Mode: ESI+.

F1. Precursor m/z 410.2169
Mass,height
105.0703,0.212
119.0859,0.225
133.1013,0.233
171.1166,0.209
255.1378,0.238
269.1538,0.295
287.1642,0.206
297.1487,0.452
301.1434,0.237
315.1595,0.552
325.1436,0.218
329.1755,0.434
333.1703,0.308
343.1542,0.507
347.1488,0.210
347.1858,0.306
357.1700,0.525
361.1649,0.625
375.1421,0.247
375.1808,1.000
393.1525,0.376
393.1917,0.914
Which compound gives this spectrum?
Precursor loses NH3 to 393.1917, H2O + NH3 to 375.1808. Tentative formulas, best first: C21H32NO7+, score 0.67. The first would be C21H28O7 as [M+NH4]+. If C21H32NO7+: peaks explained: 393.1917 C21H29O7+, 375.1808 C21H27O6+, 361.1649 C20H25O6+, 357.1700 C21H25O5+, 347.1858 C20H27O5+, 343.1542 C20H23O5+, 333.1703 C19H25O5+, 329.1755 C20H25O4+, 325.1436 C20H21O4+, 315.1595 C19H23O4+, 301.1434 C18H21O4+, 297.1487 C19H21O3+, 287.1642 C18H23O3+, 269.1538 C18H21O2+, 171.1166 C13H15+, 119.0859 C9H11+, 105.0703 C8H9+. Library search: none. RT 432 s.

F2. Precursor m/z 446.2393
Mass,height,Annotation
95.0498,0.258,C6H7O+
97.0653,0.243,C6H9O+
101.0603,0.301,C5H9O2+
109.0653,0.154,C7H9O+
119.0859,0.169,C9H11+
121.0651,0.151,C8H9O+
125.0599,0.234,C7H9O2+
133.1016,0.147,
141.0551,0.169,C7H9O3+
155.0705,0.821,C8H11O3+
159.0658,0.189,C7H11O4+
167.0707,0.146,C9H11O3+
185.0811,0.586,C9H13O4+
199.0969,0.154,C10H15O4+
225.1111,0.163,
333.1699,0.245,C19H25O5+
351.1810,0.391,C19H27O6+
369.1914,1.000,C19H29O7+
393.1921,0.335,C21H29O7+
410.1729,0.718,
411.2037,0.551,C21H31O8+
429.2137,0.614,C21H33O9+
Best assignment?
Ion formula probably C21H36NO9+. RT 409 s.

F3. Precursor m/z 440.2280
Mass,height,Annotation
119.0860,0.323,C9H11+
285.1502,0.322,
299.1294,0.277,
299.1655,0.384,C19H23O3+
313.1443,0.325,C19H21O4+
327.1605,0.519,C20H23O4+
331.1545,0.291,C19H23O5+
341.1759,0.332,C21H25O4+
345.1335,0.304,C19H21O6+
345.1715,0.603,C20H25O5+
355.1550,0.272,C21H23O5+
359.1866,0.617,C21H27O5+
363.1414,0.278,
373.1660,0.594,C21H25O6+
377.2001,0.343,
387.1819,0.583,C22H27O6+
391.1378,0.301,
391.1792,0.615,
405.1528,0.335,
405.1943,1.000,
423.1628,0.414,
423.2102,0.590,
Best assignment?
Likely formula C22H30O8 ([M+NH4]+, ion C22H34NO8+). RT 427 s.

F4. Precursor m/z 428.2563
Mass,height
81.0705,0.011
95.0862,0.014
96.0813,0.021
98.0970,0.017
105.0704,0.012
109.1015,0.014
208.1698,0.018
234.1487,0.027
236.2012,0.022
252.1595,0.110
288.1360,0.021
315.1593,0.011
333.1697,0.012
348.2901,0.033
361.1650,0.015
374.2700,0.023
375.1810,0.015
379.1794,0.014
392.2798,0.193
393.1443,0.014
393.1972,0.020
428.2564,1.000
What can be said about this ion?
Precursor loses HCl to 392.2798, HPO3 to 348.2901. Low-mass fragments fit 109.1015 C8H13+, 105.0704 C8H9+, 98.0970 C6H12N+, 96.0813 C6H10N+, 95.0862 C7H11+, 81.0705 C6H9+. Formula: undetermined. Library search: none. RT 415 s.

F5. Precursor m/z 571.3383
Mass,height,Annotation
91.0548,0.075,C7H7+
93.0707,0.074,C7H9+
94.0657,0.080,C6H8N+
95.0499,0.065,C6H7O+
96.0814,0.078,C6H10N+
105.0705,0.073,C8H9+
107.0861,0.068,C8H11+
119.0863,0.101,C9H11+
133.0652,0.092,C9H9O+
133.1017,0.070,
134.0968,0.076,C9H12N+
135.0807,0.071,C9H11O+
136.1123,0.183,C9H14N+
150.0918,0.112,C9H12NO+
178.1236,0.092,C11H16NO+
196.1336,0.080,C11H18NO2+
318.2447,0.080,C20H32NO2+
450.3027,0.068,C29H40NO3+
509.3406,0.101,C31H45N2O4+
527.3488,1.000,C31H47N2O5+
553.2430,0.132,
571.3358,0.289,C32H47N2O7+ (precursor)
Best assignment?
Likely formula C32H46N2O7 ([M+H]+, ion C32H47N2O7+). RT 408 s.

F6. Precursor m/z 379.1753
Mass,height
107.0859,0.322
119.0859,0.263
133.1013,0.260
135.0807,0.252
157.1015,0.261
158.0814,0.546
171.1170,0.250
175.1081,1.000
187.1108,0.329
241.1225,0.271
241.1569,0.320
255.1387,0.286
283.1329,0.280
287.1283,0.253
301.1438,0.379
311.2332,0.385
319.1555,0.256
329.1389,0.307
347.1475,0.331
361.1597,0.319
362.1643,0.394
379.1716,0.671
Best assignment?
Precursor loses C2H4O2 to 319.1555. Low-mass fragments fit 171.1170 C13H15+, 158.0814 C7H12NO3+, 157.1015 C12H13+, 135.0807 C9H11O+, 119.0859 C9H11+, 107.0859 C8H11+. Formula: undetermined. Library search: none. RT 432 s.

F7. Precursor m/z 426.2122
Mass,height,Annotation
119.0859,0.263,C9H11+
145.1014,0.286,
176.1071,0.317,C11H14NO+
229.1226,0.235,C15H17O2+
257.1183,0.231,
271.1333,0.287,
285.1491,0.314,C18H21O3+
299.1283,0.282,C18H19O4+
303.1600,0.259,C18H23O4+
313.1442,0.385,C19H21O4+
327.1602,0.244,C20H23O4+
331.1544,0.587,C19H23O5+
341.1390,0.275,C20H21O5+
345.1702,0.444,C20H25O5+
349.1651,0.383,C19H25O6+
359.1488,0.618,
363.1809,0.445,C20H27O6+
373.1628,0.437,
377.1593,0.643,
391.1742,1.000,
394.2222,0.266,
409.1869,0.753,C21H29O8+
Annotation?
Ion formula C21H32NO8+; adduct and structure open. RT 418 s.

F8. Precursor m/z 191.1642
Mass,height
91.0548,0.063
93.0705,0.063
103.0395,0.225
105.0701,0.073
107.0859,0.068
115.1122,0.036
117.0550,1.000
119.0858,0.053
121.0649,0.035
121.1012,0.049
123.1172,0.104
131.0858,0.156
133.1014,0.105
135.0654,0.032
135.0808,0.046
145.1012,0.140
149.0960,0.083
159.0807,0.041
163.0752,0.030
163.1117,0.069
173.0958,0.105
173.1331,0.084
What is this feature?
Ion formula probably C10H23O3+. The call may need more than this one scan. Much of the strong signal is not assigned to this ion. RT 414 s.

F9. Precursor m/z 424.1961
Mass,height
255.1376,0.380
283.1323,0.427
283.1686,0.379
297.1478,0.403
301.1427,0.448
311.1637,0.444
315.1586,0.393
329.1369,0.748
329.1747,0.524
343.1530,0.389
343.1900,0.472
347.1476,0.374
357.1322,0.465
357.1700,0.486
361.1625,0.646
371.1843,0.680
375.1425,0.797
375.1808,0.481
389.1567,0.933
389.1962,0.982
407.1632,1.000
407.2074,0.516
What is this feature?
Ion formula probably C21H30NO8+. This scan alone may not settle the call. RT 433 s.

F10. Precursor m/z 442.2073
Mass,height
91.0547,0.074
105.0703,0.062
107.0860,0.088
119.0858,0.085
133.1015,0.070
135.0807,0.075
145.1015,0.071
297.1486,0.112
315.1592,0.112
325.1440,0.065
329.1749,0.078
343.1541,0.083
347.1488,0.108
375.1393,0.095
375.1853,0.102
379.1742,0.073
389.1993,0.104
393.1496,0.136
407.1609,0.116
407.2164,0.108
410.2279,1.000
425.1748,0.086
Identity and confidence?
Ion formula probably C21H32NO9+. Much of the strong signal is not assigned to this ion. RT 433 s.

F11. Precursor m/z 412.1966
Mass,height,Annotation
171.0210,0.390,
271.1335,0.401,C17H19O3+
289.1438,0.384,C17H21O4+
299.1284,0.413,C18H19O4+
299.1644,0.433,C19H23O3+
317.1389,0.590,C18H21O5+
317.1752,0.368,C19H25O4+
327.1596,0.421,
331.1542,0.483,C19H23O5+
331.1914,0.379,
335.1493,0.490,C18H23O6+
345.1333,0.402,C19H21O6+
345.1707,0.558,
349.1649,0.627,C19H25O6+
359.1485,0.363,
359.1860,0.518,
363.1437,0.733,
363.1817,0.509,
377.1592,1.000,
377.1970,0.756,
394.2957,0.625,
395.1664,0.948,
Best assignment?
Likely formula C20H26O8 ([M+NH4]+, ion C20H30NO8+). RT 428 s.

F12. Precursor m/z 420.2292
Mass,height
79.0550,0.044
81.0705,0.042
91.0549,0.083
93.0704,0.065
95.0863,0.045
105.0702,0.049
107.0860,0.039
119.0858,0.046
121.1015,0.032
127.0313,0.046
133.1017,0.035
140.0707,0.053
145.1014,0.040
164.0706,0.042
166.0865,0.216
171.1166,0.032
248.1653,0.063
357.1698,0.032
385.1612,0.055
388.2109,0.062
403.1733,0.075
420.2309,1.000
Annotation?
Low-mass fragments fit 140.0707 C7H10NO2+, 121.1015 C9H13+, 119.0858 C9H11+, 107.0860 C8H11+, 105.0702 C8H9+, 95.0863 C7H11+, 93.0704 C7H9+, 91.0549 C7H7+, 81.0705 C6H9+, 79.0550 C6H7+. Commonly read as 91.0549 (benzyl or tropylium), though other structures fit. Formula: undetermined. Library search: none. RT 429 s.

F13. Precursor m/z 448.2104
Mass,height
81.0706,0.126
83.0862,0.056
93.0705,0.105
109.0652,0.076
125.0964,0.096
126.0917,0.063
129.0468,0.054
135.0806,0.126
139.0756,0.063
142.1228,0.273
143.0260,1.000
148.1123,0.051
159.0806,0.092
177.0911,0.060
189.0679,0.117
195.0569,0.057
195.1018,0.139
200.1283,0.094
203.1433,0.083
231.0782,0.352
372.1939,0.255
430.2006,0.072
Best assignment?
Tentative formulas, best first: C20H35NO8P+, score 0.67. The first would be C20H34NO8P as [M+H]+. If C20H35NO8P+: fragment formulas: 430.2006 C20H33NO7P+, 372.1939 C18H31NO5P+, 231.0782 C10H16O4P+, 203.1433 C14H19O+, 200.1283 C10H18NO3+, 195.1018 C11H15O3+, 189.0679 C8H14O3P+, 177.0911 C11H13O2+, 159.0806 C11H11O+, 148.1123 C10H14N+, 142.1228 C8H16NO+, 139.0756 C8H11O2+, 135.0806 C9H11O+, 126.0917 C7H12NO+, 125.0964 C8H13O+, 109.0652 C7H9O+, 93.0705 C7H9+, 83.0862 C6H11+, 81.0706 C6H9+. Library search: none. RT 415 s.

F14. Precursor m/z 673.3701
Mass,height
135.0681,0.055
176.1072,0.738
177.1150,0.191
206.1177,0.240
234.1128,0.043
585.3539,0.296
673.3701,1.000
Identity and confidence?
Tentative formulas, best first: C36H53N2O10+, score 0.32. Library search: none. RT 411 s.

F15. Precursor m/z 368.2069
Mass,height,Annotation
185.1329,0.105,C14H17+
227.1430,0.124,C16H19O+
231.1381,0.117,C15H19O2+
245.1542,0.124,C16H21O2+
255.1382,0.144,C17H19O2+
259.1690,0.151,
260.2011,0.173,C17H26NO+
269.1543,0.138,C18H21O2+
273.1489,0.206,C17H21O3+
287.1640,0.899,
291.1227,0.105,
291.1596,0.167,C17H23O4+
301.1442,0.175,C18H21O4+
305.1392,0.112,C17H21O5+
305.1756,0.275,C18H25O4+
315.1594,0.348,C19H23O4+
319.1550,0.237,C18H23O5+
333.1335,0.126,
333.1696,1.000,
351.1434,0.266,
351.1811,0.613,C19H27O6+
368.2082,0.207,C19H30NO6+ (precursor)
Annotation?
Likely formula C19H26O6 ([M+NH4]+, ion C19H30NO6+). RT 420 s.

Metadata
Source given for the study: environmental samples
Instrument: Q Exactive
Setting: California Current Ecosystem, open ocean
Material: seawater dissolved organic matter
Extract: solid-phase extraction, PPL cartridge
Data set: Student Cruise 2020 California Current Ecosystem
Tags: DOM, Ocean, CCE
MassIVE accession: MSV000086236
